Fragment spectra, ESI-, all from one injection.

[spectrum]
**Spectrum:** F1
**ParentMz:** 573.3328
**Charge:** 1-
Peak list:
79.9575;100
95.9524;26
96.9604;608 (HO4S-)
122.9760;46 (C2H3O4S-)
149.8748;18
302.2841;38
324.1955;19
431.0240;19
467.4031;20
573.3326;999 (precursor)
Interpretation: C26H53O11S-; most likely C26H54O11S as [M-H]-. No structure assigned. Likely class: Organic sulfuric acids and derivatives. Elutes at 14.2 min. CE 40.
Possible structures for C26H54O11S [M-H]- (probability): CCCCCCCCCCCCOCCOCCOCCOCCOCCOCCOCCOS(=O)(=O)O: 0.46; something else: 0.54

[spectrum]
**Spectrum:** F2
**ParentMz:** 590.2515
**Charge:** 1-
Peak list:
75.9124;171
78.9594;765 (O3P-)
80.9654;198
149.1282;232
152.9966;999
302.2997;400
590.2504;469 (precursor)
Interpretation: A weak lead: LPS 22:6, C28H44NO9P, [M+Na-2H]-. Another ion of the same compound would help confirm this. Elutes at 14.2 min. CE 40.

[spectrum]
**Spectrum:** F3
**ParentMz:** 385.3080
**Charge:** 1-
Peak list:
58.0300;44 (C2H4NO-)
59.0141;19
112.0771;12
129.1038;40 (C6H13N2O-)
131.0530;13
131.0830;999 (C5H11N2O2-)
131.1064;17
173.0936;240 (C7H13N2O3-)
367.2964;11
385.3083;343 (precursor)
Interpretation: Likely 3-hydroxyhexadecanoyl ornithine, CCCCCCCCCCCCCC(O)CC(=O)NC(CCCN)C(=O)O or a close isomer (C21H42N2O4, [M-H]-). Likely class: Carboxylic acids and derivatives. Elutes at 14.2 min. CE 40.
Possible structures for C21H42N2O4 [M-H]- (probability): 3-hydroxyhexadecanoyl ornithine, CCCCCCCCCCCCCC(O)CC(=O)NC(CCCN)C(=O)O: 0.50; something else: 0.50

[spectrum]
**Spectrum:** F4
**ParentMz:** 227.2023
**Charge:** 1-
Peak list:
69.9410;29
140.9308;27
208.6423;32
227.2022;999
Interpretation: The ion is C14H27O2-. A better scan would help confirm this. Elutes at 14.1 min. CE 40.

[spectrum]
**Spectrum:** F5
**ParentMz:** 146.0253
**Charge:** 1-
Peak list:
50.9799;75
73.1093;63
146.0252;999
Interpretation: Best ion formula, uncertain: C8H4NO2-. A better scan would help confirm this. Elutes at 14.1 min. CE 40.

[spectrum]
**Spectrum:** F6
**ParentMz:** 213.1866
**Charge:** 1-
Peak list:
59.0141;26 (C2H3O2-)
113.7445;22
213.1868;999 (precursor)
Interpretation: Best ion formula, uncertain: C13H25O2-. A better scan would help confirm this. Elutes at 14.0 min. CE 40.
Possible structures for C13H26O2 [M-H]- (probability): Tridecanoic acid, CCCCCCCCCCCCC(=O)O: 0.28; something else: 0.72

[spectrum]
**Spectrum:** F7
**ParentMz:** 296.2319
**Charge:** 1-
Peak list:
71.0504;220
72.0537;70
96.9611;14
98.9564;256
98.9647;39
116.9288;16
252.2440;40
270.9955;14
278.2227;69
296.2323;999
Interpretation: The ion is C18H31O3-. What was isolated is the M+1 isotope of that ion. Elutes at 14.2 min. CE 40.

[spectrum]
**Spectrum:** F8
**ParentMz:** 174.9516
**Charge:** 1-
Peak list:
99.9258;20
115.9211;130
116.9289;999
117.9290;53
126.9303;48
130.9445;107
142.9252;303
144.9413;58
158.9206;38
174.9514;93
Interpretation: Reads as inorganic or metal-containing ion. Elutes at 14.2 min. CE 40.

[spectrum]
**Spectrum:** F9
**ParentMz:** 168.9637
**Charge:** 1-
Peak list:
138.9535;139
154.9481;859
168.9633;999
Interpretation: Reads as inorganic or metal-containing ion. A better scan would help confirm this. Elutes at 14.1 min. CE 40.

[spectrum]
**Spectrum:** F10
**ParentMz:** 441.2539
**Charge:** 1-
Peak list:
79.9576;82
80.9653;8
94.9811;8
95.9526;19
96.9604;618 (HO4S-)
122.9762;39 (C2H3O4S-)
441.2535;999 (precursor)
Interpretation: Tentatively CCCCCCCCCCCCOCCOCCOCCOCCOS(=O)(=O)O or a related isomer (C20H42O8S, [M-H]-). Likely class: Organic sulfuric acids and derivatives. Elutes at 14.1 min. CE 40.
Possible structures for C20H42O8S [M-H]- (probability): CCCCCCCCCCCCOCCOCCOCCOCCOS(=O)(=O)O: 0.59; something else: 0.41

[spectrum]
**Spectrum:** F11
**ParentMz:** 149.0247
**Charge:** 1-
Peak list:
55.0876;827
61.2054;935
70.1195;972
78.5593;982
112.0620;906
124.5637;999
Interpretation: Best ion formula, uncertain: C8H5O3-. A better scan would help confirm this. Much of the strong signal is not assigned to this ion. Elutes at 14.0 min. CE 40.

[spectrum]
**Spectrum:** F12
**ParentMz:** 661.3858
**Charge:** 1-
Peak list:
79.9576;99
96.9604;578 (HO4S-)
99.1051;51
144.0417;48
256.0834;55
302.3046;56
352.6848;61
661.3875;999 (precursor)
Interpretation: C30H61O13S-; most likely C30H62O13S as [M-H]-. No structure assigned. A better scan would help confirm this. Elutes at 14.2 min. CE 40.
Possible structures for C30H62O13S [M-H]- (probability): CCCCCCCCCCCCOCCOCCOCCOCCOCCOCCOCCOCCOCCOS(=O)(=O)O: 0.34; something else: 0.66

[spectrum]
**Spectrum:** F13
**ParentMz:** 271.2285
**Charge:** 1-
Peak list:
57.0347;60 (C3H5O-)
71.0502;53 (C4H7O-)
79.0792;26
225.2218;239
235.2073;64 (C16H27O-)
253.2184;140 (C16H29O2-)
269.2144;43
271.2286;999 (precursor)
Interpretation: The ion is C16H31O3-. Likely class: Fatty Acyls. Elutes at 14.1 min. CE 40.

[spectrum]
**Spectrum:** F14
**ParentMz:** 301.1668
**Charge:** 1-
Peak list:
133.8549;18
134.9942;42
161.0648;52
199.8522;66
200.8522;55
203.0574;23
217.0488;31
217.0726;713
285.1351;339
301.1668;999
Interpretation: Formula candidates: C15H25O6- (score 0.90, explains 53%). The first would be C15H26O6 as [M-H]-. Under C15H25O6-: fragments: 285.1351 C14H21O6-, 217.0726 C9H13O6-, 134.9942 C3H3O6-. Elutes at 14.1 min. CE 40.

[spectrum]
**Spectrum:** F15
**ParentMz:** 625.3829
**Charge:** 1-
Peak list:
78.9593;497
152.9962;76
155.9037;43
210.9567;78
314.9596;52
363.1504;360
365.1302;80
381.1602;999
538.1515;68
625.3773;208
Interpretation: Formula candidates: C34H59O6P2- (score 0.13, explains 65%). Elutes at 14.3 min. CE 40.

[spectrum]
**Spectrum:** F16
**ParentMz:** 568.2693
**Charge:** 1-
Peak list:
78.9593;398 (O3P-)
96.9699;54 (H2O4P-)
150.9803;14
152.9596;11
152.9963;999 (C3H6O5P-)
153.0253;12
171.0069;42 (C3H8O6P-)
481.2370;185 (C25H38O7P-)
568.2690;32 (precursor)
Interpretation: Probably LPS 22:6, C28H44NO9P, as [M-H]-. Elutes at 14.2 min. CE 40.

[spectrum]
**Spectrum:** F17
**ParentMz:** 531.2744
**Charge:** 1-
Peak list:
59.0141;79 (C2H3O2-)
69.0062;37
78.9592;140 (O3P-)
152.9961;156 (C3H6O5P-)
302.2953;99
303.2335;999 (C20H31O2-)
531.2730;413 (precursor)
Interpretation: A weak lead: LPG 20:4, C26H45O9P, [M-H]-. Elutes at 14.2 min. CE 40.

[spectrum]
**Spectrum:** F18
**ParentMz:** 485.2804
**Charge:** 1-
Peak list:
53.9204;37
53.9236;10
79.9576;86
80.9655;8
95.9525;18
96.9604;618 (HO4S-)
122.9762;37 (C2H3O4S-)
167.0025;13
302.2873;7
485.2799;999 (precursor)
Interpretation: Tentatively C12-alkyl-5-ethoxy-sulfate, CCCCCCCCCCCCOCCOCCOCCOCCOCCOS(=O)(=O)O or a related isomer (C22H46O9S, [M-H]-). Likely class: Organic sulfuric acids and derivatives. Elutes at 14.1 min. CE 40.
Possible structures for C22H46O9S [M-H]- (probability): C12-alkyl-5-ethoxy-sulfate, CCCCCCCCCCCCOCCOCCOCCOCCOCCOS(=O)(=O)O: 0.51; something else: 0.49

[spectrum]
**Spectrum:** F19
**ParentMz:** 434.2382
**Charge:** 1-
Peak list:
66.0420;22
79.9576;452
80.9657;63 (HO3S-)
106.9813;120 (C2H3O3S-)
124.0075;140 (C2H6NO3S-)
149.1293;23
176.0757;22 (C7H14NO2S-)
302.2815;52
434.2390;999 (precursor)
Interpretation: A weak lead: FA 22:6 amide of taurine, C24H37NO4S, [M-H]-. Elutes at 14.3 min. CE 40.

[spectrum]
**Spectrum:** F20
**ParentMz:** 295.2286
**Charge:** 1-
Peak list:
57.0348;219 (C3H5O-)
59.0141;467 (C2H3O2-)
71.0141;73 (C3H3O2-)
85.0658;8
111.0453;16
126.0036;6
223.2075;24 (C15H27O-)
235.2071;9
277.2183;25 (C18H29O2-)
295.2285;999 (precursor)
Interpretation: A weak lead: FA 18:2;O, C18H32O3, [M-H]-. Elutes at 14.0 min. CE 40.

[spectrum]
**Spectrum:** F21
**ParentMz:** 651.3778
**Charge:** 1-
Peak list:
50.9079;151
69.0719;167 (C5H9-)
129.9012;193
183.0130;212 (C8H7O3S-)
287.0522;207
325.1857;999 (C18H29O3S-)
371.3790;212
607.8314;194
612.1189;180
Interpretation: Best ion formula, uncertain: C36H59O6S2-. Another ion of the same compound would help confirm this. Elutes at 14.2 min. CE 40.

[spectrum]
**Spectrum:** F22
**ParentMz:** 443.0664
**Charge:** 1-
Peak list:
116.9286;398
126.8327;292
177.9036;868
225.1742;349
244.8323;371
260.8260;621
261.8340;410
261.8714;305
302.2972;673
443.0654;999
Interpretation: Reads as inorganic or metal-containing ion. Elutes at 14.2 min. CE 40.

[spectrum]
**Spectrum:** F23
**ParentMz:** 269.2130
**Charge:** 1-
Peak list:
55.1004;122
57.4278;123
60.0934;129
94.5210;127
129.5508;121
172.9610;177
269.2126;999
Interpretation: Best ion formula, uncertain: C16H29O3-. A better scan would help confirm this. Elutes at 14.2 min. CE 40.

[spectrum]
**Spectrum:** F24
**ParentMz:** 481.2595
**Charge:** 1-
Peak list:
78.9593;499 (O3P-)
96.9701;64 (H2O4P-)
150.9806;22
152.9586;12
152.9964;999 (C3H6O5P-)
153.0259;16
154.9480;25
171.0071;52 (C3H8O6P-)
253.2177;39
302.2824;13
Interpretation: Probably LPG 16:1, C22H43O9P, as [M-H]-. The spectrum may be mixed. Elutes at 14.2 min. CE 40.

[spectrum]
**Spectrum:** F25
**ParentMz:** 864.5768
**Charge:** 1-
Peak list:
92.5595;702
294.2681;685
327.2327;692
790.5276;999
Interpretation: Best ion formula, uncertain: C48H83NO10P-. A better scan would help confirm this. Much of the strong signal is not assigned to this ion. Elutes at 14.0 min. CE 40.

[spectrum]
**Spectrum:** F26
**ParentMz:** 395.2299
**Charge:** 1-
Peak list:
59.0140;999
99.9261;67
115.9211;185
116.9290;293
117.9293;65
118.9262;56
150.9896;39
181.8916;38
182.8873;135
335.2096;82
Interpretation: Formula candidates: C18H35O9- (score 0.39, explains 23%). Elutes at 14.2 min. CE 40.

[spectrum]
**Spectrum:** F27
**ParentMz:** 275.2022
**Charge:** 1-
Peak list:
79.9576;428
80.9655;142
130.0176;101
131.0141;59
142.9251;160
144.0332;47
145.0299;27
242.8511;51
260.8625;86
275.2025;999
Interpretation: Best ion formula, uncertain: C18H27O2-. Another ion of the same compound would help confirm this. Elutes at 14.1 min. CE 40.

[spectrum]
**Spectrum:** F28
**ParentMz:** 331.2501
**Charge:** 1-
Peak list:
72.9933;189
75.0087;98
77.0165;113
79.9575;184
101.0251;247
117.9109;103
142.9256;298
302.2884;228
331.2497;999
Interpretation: Best ion formula, uncertain: C18H35O5-. A better scan would help confirm this. Elutes at 14.2 min. CE 40.

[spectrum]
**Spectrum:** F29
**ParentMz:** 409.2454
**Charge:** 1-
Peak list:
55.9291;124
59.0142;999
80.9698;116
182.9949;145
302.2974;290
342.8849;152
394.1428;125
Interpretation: Formula candidates: C19H37O9- (score 0.28, explains 30%). Elutes at 14.1 min. CE 40.

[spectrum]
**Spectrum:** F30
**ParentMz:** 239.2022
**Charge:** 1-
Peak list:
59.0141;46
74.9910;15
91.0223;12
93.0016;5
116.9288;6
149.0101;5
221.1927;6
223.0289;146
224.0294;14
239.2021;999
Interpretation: C15H27O2-; most likely C15H28O2 as [M-H]-. No structure assigned. Elutes at 14.2 min. CE 40.

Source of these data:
Species: Mus musculus
MS platform: Thermo Q Exactive HF hybrid Orbitrap
Material: anterior cingulate cortex
Genotype: wild type
Strain: C57 (wild-type control for Shank3b)
Sample metadata: treatment: WT; chromatography: Reversed phase; Thermo Hypersil GOLD aQ (100 x 2.1mm,1.9um); sample source: Anterior Cingulate Cortex
Dataset: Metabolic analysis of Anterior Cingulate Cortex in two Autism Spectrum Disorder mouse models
